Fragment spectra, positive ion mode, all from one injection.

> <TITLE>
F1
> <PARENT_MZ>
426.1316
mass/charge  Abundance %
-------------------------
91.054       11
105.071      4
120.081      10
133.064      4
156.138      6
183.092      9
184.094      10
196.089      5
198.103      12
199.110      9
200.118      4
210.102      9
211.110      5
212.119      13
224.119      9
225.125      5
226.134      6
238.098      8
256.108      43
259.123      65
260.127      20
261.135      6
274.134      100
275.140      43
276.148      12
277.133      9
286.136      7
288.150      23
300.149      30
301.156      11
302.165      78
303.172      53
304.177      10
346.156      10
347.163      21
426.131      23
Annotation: Fragments with one fitting formula: 156.138 C9H18NO+, 91.054 C7H7+. It comes off at 11.2 min.

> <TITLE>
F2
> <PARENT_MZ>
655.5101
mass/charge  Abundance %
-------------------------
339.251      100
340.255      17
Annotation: Ion formula probably C36H72NaO8+. Confidence 0.86. It comes off at 13.4 min.
Annotated peaks: 339.251 = C18H36NaO4+

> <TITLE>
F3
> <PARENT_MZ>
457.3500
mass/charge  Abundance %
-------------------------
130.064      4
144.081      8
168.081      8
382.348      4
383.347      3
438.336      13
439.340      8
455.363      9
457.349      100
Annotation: Losses from the precursor: H2O to 439.340. Fragments with one fitting formula: 144.081 C10H10N+. It comes off at 14.6 min.

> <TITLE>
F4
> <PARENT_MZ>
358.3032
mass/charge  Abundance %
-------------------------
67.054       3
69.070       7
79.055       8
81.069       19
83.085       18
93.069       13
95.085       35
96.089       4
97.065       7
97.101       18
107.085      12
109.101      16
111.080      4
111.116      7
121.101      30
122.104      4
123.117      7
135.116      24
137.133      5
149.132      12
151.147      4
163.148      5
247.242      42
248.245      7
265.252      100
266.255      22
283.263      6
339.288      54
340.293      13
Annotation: Likely the lipid MG 18:1 (C21H40O4, [M+H]+). What was isolated is the M+1 isotope of that ion. Confidence 0.88. It comes off at 14.7 min.

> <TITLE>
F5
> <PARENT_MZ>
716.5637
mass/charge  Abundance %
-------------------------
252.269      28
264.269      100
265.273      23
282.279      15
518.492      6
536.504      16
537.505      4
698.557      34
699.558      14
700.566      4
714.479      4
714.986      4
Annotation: A weak lead: HexCer 34:1;O3, C40H77NO9, [M+H]+. Confidence 0.69. It comes off at 18.7 min.
Annotated peaks: 252.269 = C17H34N+ | 264.269 = C18H34N+ | 282.279 = C18H36NO+ | 518.492 = C34H64NO2+ | 536.504 = C34H66NO3+ | 698.557 = C40H76NO8+ (H2O lost)

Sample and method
Organism: Burkholderia cenocepacia
Mass spectrometer: impact II
Strain: K56-2
Medium: synthetic CF sputum medium (SCFM2)
Genotype: hmgA mutant (pyomelanin-producing)
Method: positive mode, impact II
Title: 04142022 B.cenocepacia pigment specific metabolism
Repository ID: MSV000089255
